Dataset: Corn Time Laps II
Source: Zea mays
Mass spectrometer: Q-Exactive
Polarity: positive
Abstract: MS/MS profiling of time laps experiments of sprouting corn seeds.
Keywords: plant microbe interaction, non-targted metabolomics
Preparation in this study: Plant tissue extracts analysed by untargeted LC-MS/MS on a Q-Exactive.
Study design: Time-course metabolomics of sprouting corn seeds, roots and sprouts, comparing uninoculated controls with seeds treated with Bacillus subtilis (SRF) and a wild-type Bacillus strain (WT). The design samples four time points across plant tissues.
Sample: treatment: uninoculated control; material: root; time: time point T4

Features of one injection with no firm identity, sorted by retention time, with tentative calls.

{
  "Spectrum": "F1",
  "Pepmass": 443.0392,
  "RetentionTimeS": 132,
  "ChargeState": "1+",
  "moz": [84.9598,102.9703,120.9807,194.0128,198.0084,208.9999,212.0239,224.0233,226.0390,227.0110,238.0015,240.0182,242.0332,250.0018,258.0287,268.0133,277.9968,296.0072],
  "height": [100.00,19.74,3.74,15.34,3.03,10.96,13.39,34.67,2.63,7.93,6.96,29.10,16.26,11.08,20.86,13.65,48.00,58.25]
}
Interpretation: No confident formula. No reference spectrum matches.

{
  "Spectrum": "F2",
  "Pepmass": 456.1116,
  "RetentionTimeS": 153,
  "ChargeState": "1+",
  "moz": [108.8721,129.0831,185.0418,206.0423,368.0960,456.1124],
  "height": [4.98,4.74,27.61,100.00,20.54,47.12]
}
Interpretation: Tentative formulas, best first: C23H22NO7S+ (82% of fragment height). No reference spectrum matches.

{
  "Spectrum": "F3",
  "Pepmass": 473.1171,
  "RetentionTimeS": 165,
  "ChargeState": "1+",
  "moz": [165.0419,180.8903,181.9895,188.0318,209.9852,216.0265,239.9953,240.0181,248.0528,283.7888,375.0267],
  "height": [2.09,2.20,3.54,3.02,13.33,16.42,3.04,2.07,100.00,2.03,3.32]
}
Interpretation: Tentatively HDMBOA, COc1ccc2c(c1)OC(O)C(=O)N2OC (C10H11NO5, [2M+Na]+). Another ion of the same compound would help confirm this. Confidence 0.61.
Peak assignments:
- 209.9852 C2H5NNaO9+
- 216.0265 C9H7NNaO4+
- 248.0528 C10H11NNaO5+

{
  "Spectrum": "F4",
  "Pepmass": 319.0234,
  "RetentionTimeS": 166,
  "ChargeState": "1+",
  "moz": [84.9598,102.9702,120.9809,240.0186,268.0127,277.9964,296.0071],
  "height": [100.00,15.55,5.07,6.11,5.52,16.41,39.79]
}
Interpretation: Probably not a sample metabolite as such: calcium adduct ion, CaC12H11N2O6+. Confidence 0.58.

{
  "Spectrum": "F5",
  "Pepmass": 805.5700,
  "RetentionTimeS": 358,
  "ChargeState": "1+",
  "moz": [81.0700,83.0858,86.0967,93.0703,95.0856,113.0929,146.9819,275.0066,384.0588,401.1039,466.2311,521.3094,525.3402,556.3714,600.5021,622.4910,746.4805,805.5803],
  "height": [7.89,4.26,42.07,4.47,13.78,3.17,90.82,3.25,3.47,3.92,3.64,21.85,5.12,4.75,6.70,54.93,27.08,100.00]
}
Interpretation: Best ion formula, uncertain: C42H82N2O10P+. Another ion of the same compound would help confirm this.

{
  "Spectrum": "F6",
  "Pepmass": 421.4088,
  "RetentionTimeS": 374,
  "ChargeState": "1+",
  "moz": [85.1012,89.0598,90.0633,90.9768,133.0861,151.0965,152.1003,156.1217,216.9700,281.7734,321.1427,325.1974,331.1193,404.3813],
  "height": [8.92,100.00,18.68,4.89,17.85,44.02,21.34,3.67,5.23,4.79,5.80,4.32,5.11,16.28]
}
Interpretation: C24H54NO4+; most likely C24H50O4 as [M+NH4]+. No structure assigned. The selected precursor is its M+1 isotope peak. Confidence 0.70.

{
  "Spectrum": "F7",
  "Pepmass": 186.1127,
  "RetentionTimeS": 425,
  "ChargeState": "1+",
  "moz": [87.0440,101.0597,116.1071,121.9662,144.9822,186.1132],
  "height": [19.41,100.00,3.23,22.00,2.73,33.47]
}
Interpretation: Composition C9H16NO3+; not identified further. This scan alone may not settle the call. Confidence 0.97.
Peak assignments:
- 87.0440 C4H7O2+ (C5H9NO lost)
- 101.0597 C5H9O2+ (C4H7NO lost)
- 186.1132 C9H16NO3+ (precursor)

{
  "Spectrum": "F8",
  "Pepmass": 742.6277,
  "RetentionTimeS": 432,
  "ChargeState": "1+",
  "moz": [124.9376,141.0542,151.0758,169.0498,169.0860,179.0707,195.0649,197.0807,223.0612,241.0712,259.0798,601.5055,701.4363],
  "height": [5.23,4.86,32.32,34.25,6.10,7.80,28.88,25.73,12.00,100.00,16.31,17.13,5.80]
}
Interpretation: Low-mass fragments fit 169.0498 C8H9O4+, 151.0758 C9H11O2+. No confident formula. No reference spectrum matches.

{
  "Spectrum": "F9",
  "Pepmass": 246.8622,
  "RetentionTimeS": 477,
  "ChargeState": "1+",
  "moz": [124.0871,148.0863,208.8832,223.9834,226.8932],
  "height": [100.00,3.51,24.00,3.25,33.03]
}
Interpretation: Reads as inorganic or metal-containing ion. Confidence 0.80.
